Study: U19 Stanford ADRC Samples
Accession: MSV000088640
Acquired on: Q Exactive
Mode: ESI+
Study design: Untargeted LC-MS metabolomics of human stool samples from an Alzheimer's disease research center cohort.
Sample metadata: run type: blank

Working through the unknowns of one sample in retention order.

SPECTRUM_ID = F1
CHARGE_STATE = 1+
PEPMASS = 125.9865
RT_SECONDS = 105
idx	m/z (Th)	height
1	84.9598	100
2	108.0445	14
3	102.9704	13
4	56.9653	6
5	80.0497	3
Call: Likely calcium adduct ion: CaC3H4NO2+. Estimated probability 0.65.

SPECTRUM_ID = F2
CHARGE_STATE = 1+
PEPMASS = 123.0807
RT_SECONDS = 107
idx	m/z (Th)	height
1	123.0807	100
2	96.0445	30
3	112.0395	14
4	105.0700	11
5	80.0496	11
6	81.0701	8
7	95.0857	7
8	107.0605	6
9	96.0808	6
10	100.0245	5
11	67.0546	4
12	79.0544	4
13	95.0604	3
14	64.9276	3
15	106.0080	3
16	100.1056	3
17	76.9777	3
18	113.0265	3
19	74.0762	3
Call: Mass differences fit H2O to 105.0700, CO to 95.0857, C2H2O to 81.0701. Peaks explained: 105.0700 C8H9+, 95.0857 C7H11+, 81.0701 C6H9+. The ion is C8H11O+.

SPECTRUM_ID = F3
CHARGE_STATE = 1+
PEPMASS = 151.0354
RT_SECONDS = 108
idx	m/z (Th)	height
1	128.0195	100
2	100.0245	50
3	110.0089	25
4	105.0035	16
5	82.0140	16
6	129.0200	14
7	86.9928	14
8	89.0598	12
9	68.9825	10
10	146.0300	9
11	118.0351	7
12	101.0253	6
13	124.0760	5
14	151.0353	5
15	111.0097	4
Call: Likely magnesium adduct ion: MgC5H7N2O2+. Estimated probability 0.79.

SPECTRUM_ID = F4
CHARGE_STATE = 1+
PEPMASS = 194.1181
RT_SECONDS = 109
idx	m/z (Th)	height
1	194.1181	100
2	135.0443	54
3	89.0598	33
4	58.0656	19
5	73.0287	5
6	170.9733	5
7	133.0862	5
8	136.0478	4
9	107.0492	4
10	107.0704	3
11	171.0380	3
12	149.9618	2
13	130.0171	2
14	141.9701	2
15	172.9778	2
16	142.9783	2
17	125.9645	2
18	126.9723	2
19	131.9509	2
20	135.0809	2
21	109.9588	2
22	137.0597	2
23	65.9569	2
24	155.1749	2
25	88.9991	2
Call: Mass differences fit C3H9N to 135.0443. Fragments: 135.0443 C8H7O2+, 107.0492 C7H7O+, 73.0287 C3H5O2+, 58.0656 C3H8N+. Ion formula probably C11H16NO2+. Estimated probability 0.66.
Candidates for C11H16NO2 [M]+, with the chance of each: (3-carboxyphenyl)methyl-trimethylazanium, C[N+](C)(C)Cc1cccc(C(=O)O)c1 (0.31); (4-carboxyphenyl)methyl-trimethylazanium, C[N+](C)(C)Cc1ccc(C(=O)O)cc1 (0.05); none of these (0.64)

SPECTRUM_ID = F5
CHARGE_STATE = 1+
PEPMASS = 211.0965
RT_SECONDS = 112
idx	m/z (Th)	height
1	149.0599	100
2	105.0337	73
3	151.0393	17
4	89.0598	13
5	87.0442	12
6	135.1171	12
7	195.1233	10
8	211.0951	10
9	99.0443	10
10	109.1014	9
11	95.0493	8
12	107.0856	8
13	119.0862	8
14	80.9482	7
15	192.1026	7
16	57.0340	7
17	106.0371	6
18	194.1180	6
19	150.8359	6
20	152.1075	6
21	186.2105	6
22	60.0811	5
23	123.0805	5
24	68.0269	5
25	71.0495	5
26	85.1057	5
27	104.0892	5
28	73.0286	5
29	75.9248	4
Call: Fragments: 151.0393 C8H7O3+, 149.0599 C9H9O2+, 105.0337 C7H5O+, 89.0598 C4H9O2+. Likely 2-(2-Hydroxyethoxy)ethyl benzoate, O=C(OCCOCCO)c1ccccc1 (C11H14O4, [M+H]+). Class: Benzene and substituted derivatives. Estimated probability 0.71.
Candidates for C11H14O4 [M+H]+, with the chance of each: 2-(2-Hydroxyethoxy)ethyl benzoate, O=C(OCCOCCO)c1ccccc1 (0.71); none of these (0.29)

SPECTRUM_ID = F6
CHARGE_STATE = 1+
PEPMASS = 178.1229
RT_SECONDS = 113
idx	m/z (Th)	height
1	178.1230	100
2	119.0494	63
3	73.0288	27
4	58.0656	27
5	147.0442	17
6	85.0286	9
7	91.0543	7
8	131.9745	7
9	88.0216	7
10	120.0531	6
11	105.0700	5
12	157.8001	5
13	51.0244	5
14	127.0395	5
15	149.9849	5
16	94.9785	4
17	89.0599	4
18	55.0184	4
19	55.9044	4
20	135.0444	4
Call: Mass differences fit C3H9N to 119.0494. Fragment formulas: 119.0494 C8H7O+, 105.0700 C8H9+, 91.0543 C7H7+, 58.0656 C3H8N+, 55.0184 C3H3O+. Ion formula probably C11H16NO+. Estimated probability 0.86.
Candidates for C11H16NO [M]+, with the chance of each: (2-formylphenyl)methyl-trimethylazanium, C[N+](C)(C)Cc1ccccc1C=O (0.16); trimethyl(phenacyl)azanium, C[N+](C)(C)CC(=O)c1ccccc1 (0.15); (3-formylphenyl)methyl-trimethylazanium, C[N+](C)(C)Cc1cccc(C=O)c1 (0.05); [(E)-2-(4-hydroxyphenyl)ethenyl]-trimethylazanium, C[N+](C)(C)C=Cc1ccc(O)cc1 (0.03); none of these (0.61)

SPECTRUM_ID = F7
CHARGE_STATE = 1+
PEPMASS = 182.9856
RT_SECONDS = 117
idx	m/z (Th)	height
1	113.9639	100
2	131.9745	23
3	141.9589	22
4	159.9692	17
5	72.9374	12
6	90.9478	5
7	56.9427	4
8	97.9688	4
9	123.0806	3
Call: Likely inorganic or metal-containing ion. Estimated probability 0.80.

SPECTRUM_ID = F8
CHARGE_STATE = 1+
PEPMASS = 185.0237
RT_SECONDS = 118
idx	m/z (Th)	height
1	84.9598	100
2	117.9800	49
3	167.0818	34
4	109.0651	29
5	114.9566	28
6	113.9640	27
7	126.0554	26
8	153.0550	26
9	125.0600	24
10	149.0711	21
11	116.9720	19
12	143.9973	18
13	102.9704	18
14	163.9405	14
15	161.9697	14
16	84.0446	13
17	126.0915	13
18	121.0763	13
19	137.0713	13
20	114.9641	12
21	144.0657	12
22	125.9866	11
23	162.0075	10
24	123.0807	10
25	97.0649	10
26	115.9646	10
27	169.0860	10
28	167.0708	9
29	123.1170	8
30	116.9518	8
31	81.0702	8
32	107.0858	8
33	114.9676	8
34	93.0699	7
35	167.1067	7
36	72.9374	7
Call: Likely inorganic or metal-containing ion. This scan alone may not settle the call. Estimated probability 0.78.
